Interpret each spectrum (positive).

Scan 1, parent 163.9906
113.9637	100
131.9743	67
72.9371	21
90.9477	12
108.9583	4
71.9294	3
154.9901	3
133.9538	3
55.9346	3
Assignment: Likely inorganic or metal-containing ion. (p = 0.80). Eluted at 15.0 min.

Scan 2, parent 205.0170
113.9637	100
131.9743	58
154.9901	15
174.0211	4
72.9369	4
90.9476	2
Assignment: Likely inorganic or metal-containing ion. (p = 0.80). Eluted at 15.0 min.

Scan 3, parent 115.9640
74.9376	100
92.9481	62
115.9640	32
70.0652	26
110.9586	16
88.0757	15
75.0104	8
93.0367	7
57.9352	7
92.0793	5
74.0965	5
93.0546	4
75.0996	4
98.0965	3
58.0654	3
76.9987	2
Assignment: Likely inorganic or metal-containing ion. (p = 0.80). Eluted at 15.0 min.

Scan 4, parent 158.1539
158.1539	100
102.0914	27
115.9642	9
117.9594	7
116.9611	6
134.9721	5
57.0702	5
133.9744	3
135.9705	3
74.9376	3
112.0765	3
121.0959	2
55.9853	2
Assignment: C9H20NO+; most likely C9H19NO as [M+H]+. No structure assigned. Eluted at 14.8 min.

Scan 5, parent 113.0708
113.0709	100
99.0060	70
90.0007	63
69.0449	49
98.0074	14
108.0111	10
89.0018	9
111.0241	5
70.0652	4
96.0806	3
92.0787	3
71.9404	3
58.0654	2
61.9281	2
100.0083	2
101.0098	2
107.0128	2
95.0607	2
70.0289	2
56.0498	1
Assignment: C5H9N2O+; most likely C5H8N2O as [M+H]+. No structure assigned. Much of the strong signal is not assigned to this ion. Eluted at 14.8 min.

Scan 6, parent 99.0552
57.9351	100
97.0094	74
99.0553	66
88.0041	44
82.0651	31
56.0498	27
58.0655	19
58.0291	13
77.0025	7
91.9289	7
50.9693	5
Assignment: C4H7N2O+; most likely C4H6N2O as [M+H]+. No structure assigned. Much of the strong signal is not assigned to this ion. Eluted at 15.1 min.

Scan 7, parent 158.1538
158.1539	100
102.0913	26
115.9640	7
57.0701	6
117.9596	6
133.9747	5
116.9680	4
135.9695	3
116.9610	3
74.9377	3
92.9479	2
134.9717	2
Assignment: C9H20NO+; most likely C9H19NO as [M+H]+. No structure assigned. (p = 0.89). Eluted at 15.0 min.
Possible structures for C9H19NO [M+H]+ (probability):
- N,N-dibutylformamide, CCCCN(C=O)CCCC, p=0.19
- N-(2-methylpropyl)pentanamide, CCCCC(=O)NCC(C)C, p=0.05
- something else, p=0.76
Fragment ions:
- 57.0701: C4H9+
- 102.0913: C5H12NO+
- 158.1539: precursor

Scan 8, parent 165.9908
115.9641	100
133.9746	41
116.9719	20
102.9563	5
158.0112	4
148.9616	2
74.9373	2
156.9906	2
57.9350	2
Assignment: Likely inorganic or metal-containing ion. (p = 0.80). Eluted at 15.0 min.

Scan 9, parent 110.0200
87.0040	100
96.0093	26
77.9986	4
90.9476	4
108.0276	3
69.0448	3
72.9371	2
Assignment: Reads as magnesium adduct ion (MgC2H4N3O+). (p = 0.92). Eluted at 14.9 min.

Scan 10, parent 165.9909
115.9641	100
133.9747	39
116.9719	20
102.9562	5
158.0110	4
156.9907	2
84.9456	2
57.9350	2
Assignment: Likely inorganic or metal-containing ion. (p = 0.80). Eluted at 14.9 min.

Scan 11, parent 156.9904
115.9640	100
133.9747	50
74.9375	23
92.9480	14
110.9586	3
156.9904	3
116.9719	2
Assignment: Likely inorganic or metal-containing ion. (p = 0.80). Eluted at 15.1 min.

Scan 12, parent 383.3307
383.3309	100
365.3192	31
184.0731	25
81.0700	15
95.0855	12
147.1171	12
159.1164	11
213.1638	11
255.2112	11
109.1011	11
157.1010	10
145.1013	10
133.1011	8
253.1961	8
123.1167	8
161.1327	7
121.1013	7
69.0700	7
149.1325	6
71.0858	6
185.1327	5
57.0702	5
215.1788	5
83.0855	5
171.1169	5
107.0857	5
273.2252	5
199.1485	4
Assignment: Fragments with one fitting formula: 171.1169 C13H15+, 161.1327 C12H17+, 159.1164 C12H15+, 157.1010 C12H13+, 149.1325 C11H17+, 147.1171 C11H15+, 145.1013 C11H13+, 133.1011 C10H13+, 123.1167 C9H15+, 121.1013 C9H13+, 109.1011 C8H13+, 107.0857 C8H11+, 95.0855 C7H11+, 83.0855 C6H11+, 81.0700 C6H9+, 71.0858 C5H11+, 69.0700 C5H9+, 57.0702 C4H9+. Eluted at 15.0 min.

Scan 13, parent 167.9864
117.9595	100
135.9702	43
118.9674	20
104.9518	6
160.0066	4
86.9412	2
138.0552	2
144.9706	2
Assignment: Likely inorganic or metal-containing ion. (p = 0.80). Eluted at 14.8 min.

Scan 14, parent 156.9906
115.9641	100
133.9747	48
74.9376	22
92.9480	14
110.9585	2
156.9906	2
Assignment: Likely inorganic or metal-containing ion. (p = 0.80). Eluted at 14.8 min.

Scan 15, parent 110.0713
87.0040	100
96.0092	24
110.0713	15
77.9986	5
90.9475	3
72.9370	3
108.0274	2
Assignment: Ion formula probably C5H8N3+. This scan alone may not settle the call. Much of the strong signal is not assigned to this ion. Eluted at 15.0 min.

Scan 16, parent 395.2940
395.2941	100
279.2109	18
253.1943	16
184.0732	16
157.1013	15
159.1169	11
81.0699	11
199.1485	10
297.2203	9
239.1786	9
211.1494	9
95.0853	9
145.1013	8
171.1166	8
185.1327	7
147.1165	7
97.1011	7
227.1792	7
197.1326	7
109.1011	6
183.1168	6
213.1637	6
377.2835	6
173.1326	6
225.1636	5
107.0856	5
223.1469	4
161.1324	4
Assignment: Mass differences fit H2O to 377.2835. Fragments with one fitting formula: 173.1326 C13H17+, 171.1166 C13H15+, 161.1324 C12H17+, 159.1169 C12H15+, 157.1013 C12H13+, 147.1165 C11H15+, 145.1013 C11H13+, 109.1011 C8H13+, 107.0856 C8H11+, 97.1011 C7H13+, 95.0853 C7H11+, 81.0699 C6H9+. Eluted at 15.0 min.

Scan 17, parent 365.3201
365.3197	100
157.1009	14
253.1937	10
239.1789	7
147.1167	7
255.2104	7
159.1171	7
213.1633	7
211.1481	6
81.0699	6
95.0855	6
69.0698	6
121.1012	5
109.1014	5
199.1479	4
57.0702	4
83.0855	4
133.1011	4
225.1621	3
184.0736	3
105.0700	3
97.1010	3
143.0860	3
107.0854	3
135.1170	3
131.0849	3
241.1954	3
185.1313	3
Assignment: C27H41+; most likely C27H44O2 as [M+H-2H2O]+. No structure assigned. Class: Steroids and steroid derivatives. (p = 0.84). Eluted at 15.0 min.
Possible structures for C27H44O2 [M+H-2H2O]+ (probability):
- cholesta-5,7-dien-3beta,25-diol, CC(CCCC(C)(C)O)C1CCC2C3=CC=C4CC(O)CCC4(C)C3CCC21C, p=0.12
- CC(CCCC(C)(C)O)C1CCC2C3=CC=C4CCCC(O)C4(C)C3CCC21C, p=0.08
- 25-Hydroxytachysterol 3, CC1=C(C=CC2=CCCC3(C)C2CCC3C(C)CCCC(C)(C)O)CC(O)CC1, p=0.05
- CC(C)CCC(O)C(C)C1CCC2C3=CC=C4CC(O)CCC4(C)C3CCC21C, p=0.04
- CC(C)CCC1OC1(C)C1CCC2C3CC=C4CC(O)CCC4(C)C3CCC21C, p=0.03
- something else, p=0.68
Fragment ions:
- 57.0702: C4H9+
- 69.0698: C5H9+
- 81.0699: C6H9+
- 83.0855: C6H11+
- 95.0855: C7H11+
- 97.1010: C7H13+
- 105.0700: C8H9+
- 107.0854: C8H11+
- 109.1014: C8H13+
- 121.1012: C9H13+
- 131.0849: C10H11+
- 133.1011: C10H13+
- 135.1170: C10H15+
- 143.0860: C11H11+
- 147.1167: C11H15+
- 157.1009: C12H13+
- 159.1171: C12H15+
- 199.1479: C15H19+
- 211.1481: C16H19+
- 213.1633: C16H21+
- 239.1789: C18H23+
- 241.1954: C18H25+
- 255.2104: C19H27+
- 365.3197: precursor

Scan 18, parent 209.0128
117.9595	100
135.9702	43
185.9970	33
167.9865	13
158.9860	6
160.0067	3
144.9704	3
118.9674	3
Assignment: Likely inorganic or metal-containing ion. (p = 0.80). Eluted at 15.1 min.

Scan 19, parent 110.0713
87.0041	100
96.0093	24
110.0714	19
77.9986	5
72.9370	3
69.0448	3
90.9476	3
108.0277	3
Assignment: Ion formula probably C5H8N3+. This scan alone may not settle the call. Much of the strong signal is not assigned to this ion. Eluted at 15.1 min.

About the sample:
Species: Homo sapiens
Run details: material: meconium; method: LC-MS/MS positive, data-dependent MS2 setting IE1
Title: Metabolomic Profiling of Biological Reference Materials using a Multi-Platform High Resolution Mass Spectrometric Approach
Tags: Metabolomics, Biofluid
Accession: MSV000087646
